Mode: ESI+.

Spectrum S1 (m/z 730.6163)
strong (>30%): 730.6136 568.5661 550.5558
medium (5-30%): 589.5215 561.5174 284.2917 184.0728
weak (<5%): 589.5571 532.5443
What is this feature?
Probably HexCer 36:0;O2, C42H83NO8, as [M+H]+. Observed at 7.0 min.
Peaks: 730.6136: C42H84NO8+ precursor | 589.5571: C39H73O3+ | 568.5661: C36H74NO3+ | 550.5558: C36H72NO2+ | 532.5443: C36H70NO+ | 184.0728: C9H12O4+•

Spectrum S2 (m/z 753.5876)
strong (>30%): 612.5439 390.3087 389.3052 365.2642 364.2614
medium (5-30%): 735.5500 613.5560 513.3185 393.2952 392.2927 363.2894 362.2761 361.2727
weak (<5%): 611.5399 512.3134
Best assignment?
Candidate ion formulas, none certain: C41H83N2NaO6P+ (score 0.11, explains 96%). Observed at 7.1 min.

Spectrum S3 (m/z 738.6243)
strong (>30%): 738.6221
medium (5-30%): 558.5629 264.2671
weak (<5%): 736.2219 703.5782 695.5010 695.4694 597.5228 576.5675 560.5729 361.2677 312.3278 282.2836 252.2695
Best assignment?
Probably HexCer 38:1;O2, C44H85NO8, as [M+H-H2O]+. Observed at 7.3 min.
Peaks: 738.6221: C44H84NO7+ precursor | 576.5675: C38H74NO2+ | 560.5729: C38H74NO+ | 558.5629: C38H72NO+ | 312.3278: C20H42NO+ | 264.2671: C18H34N+ | 252.2695: C17H34N+

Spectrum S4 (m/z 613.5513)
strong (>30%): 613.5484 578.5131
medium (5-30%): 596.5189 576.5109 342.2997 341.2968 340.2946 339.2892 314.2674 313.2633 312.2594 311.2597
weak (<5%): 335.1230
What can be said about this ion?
Precursor loses H2O + NH3 to 578.5131. Candidate ion formulas, none certain: C36H73N2O5+ (score 0.22, explains 59%). Observed at 7.5 min.

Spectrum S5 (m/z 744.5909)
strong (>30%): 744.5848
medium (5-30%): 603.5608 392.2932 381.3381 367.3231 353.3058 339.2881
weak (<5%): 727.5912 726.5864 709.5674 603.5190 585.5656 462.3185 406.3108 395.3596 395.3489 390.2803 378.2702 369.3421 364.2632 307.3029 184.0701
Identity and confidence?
Ion C42H83NO7P+, likely [M+H]+ of C42H82NO7P; structure open. Observed at 7.9 min.
Peaks: 744.5848: C42H83NO7P+ precursor | 406.3108: C28H40NO+ | 395.3489: C25H47O3+ | 390.2803: C27H36NO+ | 367.3231: C26H41N+• | 364.2632: C25H34NO+ | 353.3058: C22H41O3+ | 339.2881: C21H39O3+

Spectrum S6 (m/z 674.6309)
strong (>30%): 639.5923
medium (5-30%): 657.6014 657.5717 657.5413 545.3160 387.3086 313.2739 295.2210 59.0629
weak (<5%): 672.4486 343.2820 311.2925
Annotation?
Precursor loses H2O + NH3 to 639.5923. Candidate ion formulas, none certain: C40H84NO6+ (score 0.59, explains 41%). The first would be C40H80O6 as [M+NH4]+. Assuming C40H84NO6+: fragment formulas: 657.6014 C40H81O6+, 639.5923 C40H79O5+, 343.2820 C20H39O4+, 313.2739 C19H37O3+, 311.2925 C20H39O2+. Observed at 8.3 min.

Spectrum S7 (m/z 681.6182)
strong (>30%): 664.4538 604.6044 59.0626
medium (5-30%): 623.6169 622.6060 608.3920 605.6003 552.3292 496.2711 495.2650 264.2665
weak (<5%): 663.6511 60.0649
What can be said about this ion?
Tentative composition C41H81N2O5+. This ion alone may not settle the call. Observed at 8.4 min.

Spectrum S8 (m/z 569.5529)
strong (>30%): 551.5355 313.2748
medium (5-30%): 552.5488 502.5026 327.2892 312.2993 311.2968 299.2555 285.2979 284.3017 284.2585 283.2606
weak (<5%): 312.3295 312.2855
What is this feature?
Candidate ion formulas, none certain: C36H73O4+ (score 0.35, explains 38%). Observed at 8.6 min.

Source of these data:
Organism or sample type: Mus musculus
Study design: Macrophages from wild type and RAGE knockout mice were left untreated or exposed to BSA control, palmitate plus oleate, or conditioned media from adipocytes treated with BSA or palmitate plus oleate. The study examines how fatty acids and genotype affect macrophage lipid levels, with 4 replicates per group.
Sample: material: macrophages; treatment: adipocyte conditioned medium, BSA; genotype: wild type; method: QTOF positive mode
Study: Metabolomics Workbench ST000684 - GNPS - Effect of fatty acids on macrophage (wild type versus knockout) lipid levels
